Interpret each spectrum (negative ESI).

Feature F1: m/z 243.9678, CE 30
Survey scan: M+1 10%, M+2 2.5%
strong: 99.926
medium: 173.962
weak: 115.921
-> Likely inorganic or metal-containing ion. Eluted at 135 s.

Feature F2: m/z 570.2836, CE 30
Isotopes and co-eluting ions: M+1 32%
strong: 152.996 [C3H6O5P-]
medium: 78.959 [O3P-] 483.252 [C25H40O7P-]
weak: 171.006 [C3H8O6P-]
-> Likely the lipid LPS 22:5 (C28H46NO9P, [M-H]-). Eluted at 305 s.

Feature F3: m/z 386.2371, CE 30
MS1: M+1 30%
strong: 386.237 [C20H36NO4S- (precursor)]
weak: 106.981 [C2H3O3S-] 288.023 79.957
-> A weak lead: FA 18:2 amide of taurine, C20H37NO4S, [M-H]-. Eluted at 302 s.

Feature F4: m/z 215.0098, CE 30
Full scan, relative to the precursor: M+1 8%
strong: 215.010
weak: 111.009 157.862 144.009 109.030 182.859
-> Best ion formula, uncertain: C10H3N2O4-. A better scan would help confirm this. Eluted at 265 s.

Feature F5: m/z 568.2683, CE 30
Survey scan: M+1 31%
strong: 152.996 [C3H6O5P-]
medium: 481.234 78.959 [O3P-]
-> A weak lead: LPS 22:6, C28H44NO9P, [M-H]-. Eluted at 263 s.

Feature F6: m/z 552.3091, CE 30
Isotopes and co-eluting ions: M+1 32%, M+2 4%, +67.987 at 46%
strong: 327.232 [C22H31O2-] 283.242 [C21H31-]
medium: 379.105 511.069 159.980 [C4H3NO4P-] 516.226 121.077 78.959 [O3P-] 69.929
-> Best ion formula, uncertain: C29H47NO7P-. Eluted at 298 s.

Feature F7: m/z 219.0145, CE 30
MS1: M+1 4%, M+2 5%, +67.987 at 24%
strong: 89.024 [C3H5O3-] 88.040 146.082 129.019 [C5H5O4-]
medium: 71.014 [C3H3O2-] 111.009 [C5H3O3-] 190.987 57.034 [C3H5O-] 99.009 [C4H3O3-] 135.031 147.085 89.044 145.062 83.014 [C4H3O2-] 85.029 [C4H5O2-]
weak: 73.029 [C3H5O2-] 71.050 151.026
-> Ion formula C7H7O8-; adduct and structure open. A better scan would help confirm this. Eluted at 132 s.

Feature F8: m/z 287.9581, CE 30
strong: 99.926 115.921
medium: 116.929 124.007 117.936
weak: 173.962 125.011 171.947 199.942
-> Likely inorganic or metal-containing ion. Eluted at 145 s.

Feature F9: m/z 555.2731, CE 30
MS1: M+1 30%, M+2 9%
strong: 327.232 [C22H31O2-]
medium: 283.244 [C21H31-] 152.996 [C3H6O5P-] 449.547 229.739 555.276 [C28H44O9P- (precursor)] 96.111 478.492 133.101
-> A weak lead: LPG 22:6, C28H45O9P, [M-H]-. A better scan would help confirm this. Eluted at 276 s.

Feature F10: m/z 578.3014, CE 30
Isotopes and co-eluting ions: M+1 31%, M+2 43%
strong: 303.233 [C20H31O2-]
medium: 528.311 259.243 [C19H31-]
weak: 450.429
-> C28H50ClNO7P-; most likely C28H50NO7P as [M+Cl]-. No structure assigned. Likely class: Glycerophospholipids. Eluted at 312 s.

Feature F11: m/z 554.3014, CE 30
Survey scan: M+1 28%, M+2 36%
strong: 279.233 [C18H31O2-]
medium: 504.310
-> A weak lead: LPC 18:2, C26H50NO7P, [M+Cl]-. Eluted at 318 s.

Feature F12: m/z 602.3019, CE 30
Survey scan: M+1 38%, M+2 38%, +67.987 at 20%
strong: 327.233 [C22H31O2-] 552.307
medium: 283.243 [C21H31-] 242.079
weak: 522.410 311.749 100.977 344.705
-> A weak lead: LPC 22:6, C30H50NO7P, [M+Cl]-. Eluted at 298 s.

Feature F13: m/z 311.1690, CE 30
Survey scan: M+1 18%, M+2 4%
strong: 311.169 [C17H27O3S- (precursor)]
weak: 183.012 [C8H7O3S-] 184.020 [C8H8O3S-•] 216.010 174.956 146.961
-> Tentatively 4-undecan-2-ylbenzenesulfonic acid, CCCCCCCCCC(C)c1ccc(S(=O)(=O)O)cc1 or a related isomer (C17H28O3S, [M-H]-). Likely class: Benzene and substituted derivatives. Eluted at 289 s.
Structure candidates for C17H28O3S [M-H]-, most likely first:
- 4-undecan-2-ylbenzenesulfonic acid, CCCCCCCCCC(C)c1ccc(S(=O)(=O)O)cc1, p=0.16
- 4-undecan-3-ylbenzenesulfonic acid, CCCCCCCCC(CC)c1ccc(S(=O)(=O)O)cc1, p=0.05
- C11-LAS, CCCCCCC(CCCC)c1ccc(S(=O)(=O)O)cc1, p=0.04
- other, p=0.75

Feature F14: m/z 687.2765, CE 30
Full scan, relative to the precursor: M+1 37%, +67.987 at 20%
strong: 619.287 152.996 303.233 [C20H31O2-]
medium: 241.014 315.049 78.959 [O3P-]
weak: 456.436 110.968 297.106 486.091 215.204 183.987 145.099 192.182 123.994
-> A weak lead: LPI 20:4, C29H49O12P, [M-H+HCOONa]-. Another ion of the same compound would help confirm this. Eluted at 263 s.

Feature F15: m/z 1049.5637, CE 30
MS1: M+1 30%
strong: 327.232 [C22H31O2-] 524.276 283.243 [C21H31-]
medium: 287.105 [C13H20O5P-] 248.798 446.926 765.260 370.253 [C27H32N-] 233.295 258.974 51.935
-> Best ion formula, uncertain: C54H87N2O14P2-. A better scan would help confirm this. Eluted at 312 s.

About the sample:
Mass spectrometer: Thermo Q Exactive Orbitrap
Sample metadata: run type: pooled QC; method: negative mode; treatment: High Fat Diet; genotype: CHCHD10 S55L Het; sample source: Heart
Study: Effect of high fat diet on heart lipidome in CHCHD10 mutant mice
